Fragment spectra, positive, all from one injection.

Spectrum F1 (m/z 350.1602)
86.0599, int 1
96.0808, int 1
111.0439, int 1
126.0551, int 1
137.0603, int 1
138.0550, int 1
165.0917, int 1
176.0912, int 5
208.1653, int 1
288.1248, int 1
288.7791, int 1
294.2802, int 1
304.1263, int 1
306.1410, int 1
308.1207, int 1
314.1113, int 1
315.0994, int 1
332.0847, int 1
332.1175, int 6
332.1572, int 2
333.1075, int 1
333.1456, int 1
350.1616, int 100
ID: Best ion formula, uncertain: C18H24NO6+. This ion alone may not settle the call. Eluted at 1.1 min.

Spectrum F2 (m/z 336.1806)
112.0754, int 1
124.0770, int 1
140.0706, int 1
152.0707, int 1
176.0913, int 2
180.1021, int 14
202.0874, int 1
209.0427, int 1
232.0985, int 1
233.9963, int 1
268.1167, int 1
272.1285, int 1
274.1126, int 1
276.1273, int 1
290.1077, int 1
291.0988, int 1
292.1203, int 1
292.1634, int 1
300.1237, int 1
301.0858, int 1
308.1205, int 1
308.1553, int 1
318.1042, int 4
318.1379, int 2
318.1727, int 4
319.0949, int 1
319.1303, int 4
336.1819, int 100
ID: Best ion formula, uncertain: C18H26NO5+. A better scan would help confirm this. Eluted at 1.5 min.
Peak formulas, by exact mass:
  336.1819 C18H26NO5+ precursor
  272.1285 C16H18NO3+
  180.1021 C10H14NO2+
  176.0913 C7H14NO4+
  152.0707 C8H10NO2+
  140.0706 C7H10NO2+
  112.0754 C6H10NO+

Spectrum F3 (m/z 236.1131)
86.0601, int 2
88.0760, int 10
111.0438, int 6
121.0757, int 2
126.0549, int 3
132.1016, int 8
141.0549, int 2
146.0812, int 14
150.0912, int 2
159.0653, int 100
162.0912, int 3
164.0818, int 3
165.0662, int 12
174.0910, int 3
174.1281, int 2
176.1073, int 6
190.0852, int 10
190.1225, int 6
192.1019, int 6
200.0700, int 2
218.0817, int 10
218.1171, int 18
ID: [M+NH4]+ of C9H14O6; best candidate, uncertain: triacetin, CC(=O)OCC(COC(C)=O)OC(C)=O. Eluted at 1.4 min.
Peak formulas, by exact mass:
  159.0653 C7H11O4+
  111.0438 C6H7O2+
Ranked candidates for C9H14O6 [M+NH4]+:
  triacetin, CC(=O)OCC(COC(C)=O)OC(C)=O 0.60
  1,1-diacetyloxypropan-2-yl acetate, CC(=O)OC(C)C(OC(C)=O)OC(C)=O 0.04
  not listed 0.36

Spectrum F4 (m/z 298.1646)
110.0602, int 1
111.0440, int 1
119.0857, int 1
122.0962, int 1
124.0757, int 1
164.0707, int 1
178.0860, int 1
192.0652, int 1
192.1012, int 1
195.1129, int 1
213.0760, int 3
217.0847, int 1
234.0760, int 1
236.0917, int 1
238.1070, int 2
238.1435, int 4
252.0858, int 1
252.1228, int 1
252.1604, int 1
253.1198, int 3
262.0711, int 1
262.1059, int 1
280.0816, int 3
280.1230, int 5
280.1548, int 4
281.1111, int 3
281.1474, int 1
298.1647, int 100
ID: Best ion formula, uncertain: C15H24NO5+. A better scan would help confirm this. Eluted at 1.7 min.
Peak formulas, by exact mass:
  298.1647 C15H24NO5+ precursor
  280.1548 C15H22NO4+
  252.1604 C14H22NO3+
  252.1228 C13H18NO4+
  238.1435 C13H20NO3+
  238.1070 C12H16NO4+
  236.0917 C12H14NO4+
  213.0760 C10H13O5+
  192.1012 C11H14NO2+
  178.0860 C10H12NO2+
  164.0707 C9H10NO2+
  124.0757 C7H10NO+
  122.0962 C8H12N+
  119.0857 C9H11+
  111.0440 C6H7O2+
  110.0602 C6H8NO+

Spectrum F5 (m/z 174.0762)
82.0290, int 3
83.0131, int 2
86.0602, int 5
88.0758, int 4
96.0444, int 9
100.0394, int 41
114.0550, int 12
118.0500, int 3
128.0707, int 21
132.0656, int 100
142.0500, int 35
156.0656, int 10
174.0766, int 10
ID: C7H12NO4+; most likely C7H11NO4 as [M+H]+. No structure assigned. Eluted at 1.5 min.
Peak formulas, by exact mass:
  174.0766 C7H12NO4+ precursor
  156.0656 C7H10NO3+
  142.0500 C6H8NO3+
  132.0656 C5H10NO3+
  128.0707 C6H10NO2+
  114.0550 C5H8NO2+
  100.0394 C4H6NO2+
  96.0444 C5H6NO+
  88.0758 C4H10NO+
  86.0602 C4H8NO+

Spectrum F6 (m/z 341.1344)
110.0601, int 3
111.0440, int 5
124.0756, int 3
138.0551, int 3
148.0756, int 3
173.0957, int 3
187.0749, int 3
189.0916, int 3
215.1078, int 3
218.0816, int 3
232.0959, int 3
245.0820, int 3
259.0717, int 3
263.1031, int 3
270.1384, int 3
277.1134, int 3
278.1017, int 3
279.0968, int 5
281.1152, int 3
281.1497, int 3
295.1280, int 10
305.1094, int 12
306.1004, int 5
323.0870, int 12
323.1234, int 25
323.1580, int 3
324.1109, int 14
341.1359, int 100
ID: C15H21N2O7+; most likely C15H20N2O7 as [M+H]+. No structure assigned. Class: Carboxylic acids and derivatives. Eluted at 1.4 min.
Peak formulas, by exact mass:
  341.1359 C15H21N2O7+ precursor
  323.1234 C15H19N2O6+
  295.1280 C14H19N2O5+
  279.0968 C13H15N2O5+
  278.1017 C14H16NO5+
  263.1031 C13H15N2O4+
  259.0717 C13H11N2O4+
  245.0820 C14H13O4+
  232.0959 C13H14NO3+
  218.0816 C12H12NO3+
  189.0916 C12H13O2+
  187.0749 C12H11O2+
  173.0957 C12H13O+
  148.0756 C9H10NO+
  138.0551 C7H8NO2+
  124.0756 C7H10NO+
  111.0440 C6H7O2+
  110.0601 C6H8NO+

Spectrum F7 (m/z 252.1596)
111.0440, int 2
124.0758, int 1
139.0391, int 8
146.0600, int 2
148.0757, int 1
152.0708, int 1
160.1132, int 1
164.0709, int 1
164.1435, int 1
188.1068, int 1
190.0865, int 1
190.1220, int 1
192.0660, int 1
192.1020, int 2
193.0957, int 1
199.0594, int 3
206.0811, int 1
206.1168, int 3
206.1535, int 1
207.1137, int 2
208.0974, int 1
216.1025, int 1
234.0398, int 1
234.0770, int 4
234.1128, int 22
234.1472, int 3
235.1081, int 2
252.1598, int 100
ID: Best ion formula, uncertain: C14H22NO3+. Eluted at 1.6 min.

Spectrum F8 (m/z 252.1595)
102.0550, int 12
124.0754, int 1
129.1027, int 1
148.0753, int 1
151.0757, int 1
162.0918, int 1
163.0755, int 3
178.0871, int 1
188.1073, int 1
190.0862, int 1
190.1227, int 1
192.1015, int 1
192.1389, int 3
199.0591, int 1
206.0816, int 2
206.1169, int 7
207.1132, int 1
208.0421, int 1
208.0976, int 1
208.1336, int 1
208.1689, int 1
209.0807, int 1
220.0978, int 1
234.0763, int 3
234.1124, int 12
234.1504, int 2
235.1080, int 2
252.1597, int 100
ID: Best ion formula, uncertain: C14H22NO3+. Eluted at 1.2 min.
Peak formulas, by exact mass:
  252.1597 C14H22NO3+ precursor
  208.1689 C13H22NO+
  208.1336 C12H18NO2+
  208.0976 C11H14NO3+
  206.1169 C12H16NO2+
  192.1389 C12H18NO+
  192.1015 C11H14NO2+
  190.1227 C12H16NO+
  190.0862 C11H12NO2+
  188.1073 C12H14NO+
  178.0871 C10H12NO2+
  163.0755 C10H11O2+
  162.0918 C10H12NO+
  151.0757 C9H11O2+
  148.0753 C9H10NO+
  124.0754 C7H10NO+
  102.0550 C4H8NO2+

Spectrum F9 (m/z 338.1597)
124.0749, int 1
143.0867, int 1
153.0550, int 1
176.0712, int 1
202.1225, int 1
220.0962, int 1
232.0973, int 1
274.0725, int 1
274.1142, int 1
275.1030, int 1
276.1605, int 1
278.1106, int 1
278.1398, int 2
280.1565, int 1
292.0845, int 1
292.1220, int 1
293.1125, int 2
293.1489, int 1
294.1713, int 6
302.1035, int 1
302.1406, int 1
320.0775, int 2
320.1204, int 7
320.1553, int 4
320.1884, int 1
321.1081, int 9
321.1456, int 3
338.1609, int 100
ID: Low-mass fragments fit 153.0550 C8H9O3+. Eluted at 1.7 min.

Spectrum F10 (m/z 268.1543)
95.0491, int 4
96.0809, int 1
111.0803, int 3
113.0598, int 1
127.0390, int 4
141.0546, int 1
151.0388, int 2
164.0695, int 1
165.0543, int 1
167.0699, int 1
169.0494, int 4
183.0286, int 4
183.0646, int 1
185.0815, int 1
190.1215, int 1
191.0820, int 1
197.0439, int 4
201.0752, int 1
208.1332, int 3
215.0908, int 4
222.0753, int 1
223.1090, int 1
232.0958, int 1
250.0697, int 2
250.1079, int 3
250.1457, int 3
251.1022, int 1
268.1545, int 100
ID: Best ion formula, uncertain: C14H22NO4+. Eluted at 1.1 min.
Peak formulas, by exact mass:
  268.1545 C14H22NO4+ precursor
  208.1332 C12H18NO2+
  185.0815 C9H13O4+
  183.0646 C9H11O4+
  169.0494 C8H9O4+
  167.0699 C9H11O3+
  165.0543 C9H9O3+
  151.0388 C8H7O3+
  141.0546 C7H9O3+
  127.0390 C6H7O3+
  113.0598 C6H9O2+
  111.0803 C7H11O+
  96.0809 C6H10N+
  95.0491 C6H7O+

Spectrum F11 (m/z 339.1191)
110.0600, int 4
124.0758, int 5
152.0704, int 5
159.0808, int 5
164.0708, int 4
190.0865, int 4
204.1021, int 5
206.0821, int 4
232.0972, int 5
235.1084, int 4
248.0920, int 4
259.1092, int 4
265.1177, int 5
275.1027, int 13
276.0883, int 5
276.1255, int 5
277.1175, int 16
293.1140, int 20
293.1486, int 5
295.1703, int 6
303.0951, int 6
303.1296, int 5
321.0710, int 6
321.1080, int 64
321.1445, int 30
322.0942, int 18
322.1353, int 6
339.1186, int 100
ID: C15H19N2O7+; most likely C15H18N2O7 as [M+H]+. No structure assigned. Eluted at 1.6 min.
Peak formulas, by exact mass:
  339.1186 C15H19N2O7+ precursor
  321.1080 C15H17N2O6+
  293.1140 C14H17N2O5+
  277.1175 C14H17N2O4+
  275.1027 C14H15N2O4+
  265.1177 C13H17N2O4+
  248.0920 C13H14NO4+
  235.1084 C12H15N2O3+
  232.0972 C13H14NO3+
  206.0821 C11H12NO3+
  204.1021 C12H14NO2+
  190.0865 C11H12NO2+
  164.0708 C9H10NO2+
  159.0808 C11H11O+
  152.0704 C8H10NO2+
  124.0758 C7H10NO+
  110.0600 C6H8NO+

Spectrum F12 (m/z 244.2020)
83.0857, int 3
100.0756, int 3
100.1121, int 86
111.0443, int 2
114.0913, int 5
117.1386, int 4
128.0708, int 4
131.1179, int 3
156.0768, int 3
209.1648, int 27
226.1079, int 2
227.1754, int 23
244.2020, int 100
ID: [M+H]+ of C12H25N3O2; best candidate, uncertain: N'-(6-aminohexyl)hexanediamide, NCCCCCCNC(=O)CCCCC(N)=O. Eluted at 1.1 min.
Peak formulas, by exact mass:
  244.2020 C12H26N3O2+ precursor
  227.1754 C12H23N2O2+
  209.1648 C12H21N2O+
  128.0708 C6H10NO2+
  117.1386 C6H17N2+
  114.0913 C6H12NO+
  100.1121 C6H14N+
Ranked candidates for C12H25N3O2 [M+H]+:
  N'-(6-aminohexyl)hexanediamide, NCCCCCCNC(=O)CCCCC(N)=O 0.52
  not listed 0.48

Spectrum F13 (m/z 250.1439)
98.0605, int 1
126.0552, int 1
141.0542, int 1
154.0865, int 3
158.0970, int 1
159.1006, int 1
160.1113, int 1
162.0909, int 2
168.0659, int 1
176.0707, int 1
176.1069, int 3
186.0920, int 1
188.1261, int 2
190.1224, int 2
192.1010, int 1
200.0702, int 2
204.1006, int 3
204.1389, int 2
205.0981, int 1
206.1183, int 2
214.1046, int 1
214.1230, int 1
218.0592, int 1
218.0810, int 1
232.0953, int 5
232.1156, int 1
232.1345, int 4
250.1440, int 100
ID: Composition C14H20NO3+; not identified further. A better scan would help confirm this. Eluted at 1.7 min.

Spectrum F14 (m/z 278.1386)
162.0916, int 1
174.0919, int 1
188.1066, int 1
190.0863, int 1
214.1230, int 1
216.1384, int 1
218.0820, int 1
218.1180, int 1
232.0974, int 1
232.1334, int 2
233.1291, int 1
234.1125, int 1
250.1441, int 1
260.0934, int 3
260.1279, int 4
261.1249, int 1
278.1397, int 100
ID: C15H20NO4+; most likely C15H19NO4 as [M+H]+. No structure assigned. Eluted at 1.6 min.
Peak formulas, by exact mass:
  278.1397 C15H20NO4+ precursor
  260.1279 C15H18NO3+
  250.1441 C14H20NO3+
  234.1125 C13H16NO3+
  232.1334 C14H18NO2+
  232.0974 C13H14NO3+
  218.1180 C13H16NO2+
  218.0820 C12H12NO3+
  216.1384 C14H18NO+
  214.1230 C14H16NO+
  190.0863 C11H12NO2+
  188.1066 C12H14NO+
  174.0919 C11H12NO+
  162.0916 C10H12NO+

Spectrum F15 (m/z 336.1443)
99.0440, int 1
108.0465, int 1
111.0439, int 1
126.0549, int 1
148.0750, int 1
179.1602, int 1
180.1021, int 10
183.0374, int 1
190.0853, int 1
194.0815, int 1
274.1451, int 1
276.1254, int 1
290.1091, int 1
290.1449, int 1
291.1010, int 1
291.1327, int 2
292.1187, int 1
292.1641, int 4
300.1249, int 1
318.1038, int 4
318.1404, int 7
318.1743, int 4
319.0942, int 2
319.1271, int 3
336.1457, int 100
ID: Best ion formula, uncertain: C17H22NO6+. This ion alone may not settle the call. Eluted at 1.2 min.

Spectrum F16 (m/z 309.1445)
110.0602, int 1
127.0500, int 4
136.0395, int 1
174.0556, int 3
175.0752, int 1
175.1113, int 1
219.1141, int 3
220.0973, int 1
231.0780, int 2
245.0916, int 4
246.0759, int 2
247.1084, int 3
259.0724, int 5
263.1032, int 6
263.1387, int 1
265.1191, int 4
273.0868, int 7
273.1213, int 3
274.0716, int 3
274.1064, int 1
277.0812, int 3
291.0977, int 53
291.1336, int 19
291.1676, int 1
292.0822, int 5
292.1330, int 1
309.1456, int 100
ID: Composition C15H21N2O5+; not identified further. A better scan would help confirm this. Eluted at 1.5 min.

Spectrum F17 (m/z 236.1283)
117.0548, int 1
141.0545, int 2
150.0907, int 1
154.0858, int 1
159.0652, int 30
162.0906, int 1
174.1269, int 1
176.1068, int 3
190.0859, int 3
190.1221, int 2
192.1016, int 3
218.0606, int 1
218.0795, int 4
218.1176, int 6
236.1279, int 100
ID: Best ion formula, uncertain: C13H18NO3+. Eluted at 1.2 min.

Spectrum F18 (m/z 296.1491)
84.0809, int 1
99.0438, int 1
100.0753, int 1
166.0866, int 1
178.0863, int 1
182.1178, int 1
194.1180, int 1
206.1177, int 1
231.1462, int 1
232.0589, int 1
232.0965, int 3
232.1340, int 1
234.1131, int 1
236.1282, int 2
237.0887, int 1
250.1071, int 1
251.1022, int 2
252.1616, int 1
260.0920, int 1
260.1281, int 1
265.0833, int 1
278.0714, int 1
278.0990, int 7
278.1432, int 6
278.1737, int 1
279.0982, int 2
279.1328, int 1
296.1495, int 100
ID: Composition C15H22NO5+; not identified further. This ion alone may not settle the call. Eluted at 1.5 min.

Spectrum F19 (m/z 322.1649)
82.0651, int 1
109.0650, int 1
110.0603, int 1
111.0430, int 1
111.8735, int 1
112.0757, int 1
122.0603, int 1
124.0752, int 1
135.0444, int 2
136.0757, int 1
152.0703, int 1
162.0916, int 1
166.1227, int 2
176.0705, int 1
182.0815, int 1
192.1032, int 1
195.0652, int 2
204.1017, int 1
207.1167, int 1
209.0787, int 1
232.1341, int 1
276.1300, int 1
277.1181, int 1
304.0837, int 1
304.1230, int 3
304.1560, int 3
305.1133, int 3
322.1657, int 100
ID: Best ion formula, uncertain: C17H24NO5+. Eluted at 1.2 min.
Peak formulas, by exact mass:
  322.1657 C17H24NO5+ precursor
  232.1341 C14H18NO2+
  207.1167 C16H15+
  204.1017 C12H14NO2+
  195.0652 C10H11O4+
  182.0815 C9H12NO3+
  176.0705 C10H10NO2+
  166.1227 C10H16NO+
  162.0916 C10H12NO+
  152.0703 C8H10NO2+
  136.0757 C8H10NO+
  135.0444 C8H7O2+
  124.0752 C7H10NO+
  122.0603 C7H8NO+
  112.0757 C6H10NO+
  110.0603 C6H8NO+
  109.0650 C7H9O+
  82.0651 C5H8N+

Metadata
Source given for the study: environmental samples
Mass spectrometer: Q Exactive
Study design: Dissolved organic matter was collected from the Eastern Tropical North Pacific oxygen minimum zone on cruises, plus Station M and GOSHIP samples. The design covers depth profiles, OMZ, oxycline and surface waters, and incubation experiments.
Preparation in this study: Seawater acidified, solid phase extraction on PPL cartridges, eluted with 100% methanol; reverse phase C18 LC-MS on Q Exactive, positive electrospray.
Extract: solid phase extraction (PPL), methanol
Method: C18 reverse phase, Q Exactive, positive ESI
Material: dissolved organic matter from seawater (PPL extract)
Project: Lab ETNP 2017 and 2018
Repository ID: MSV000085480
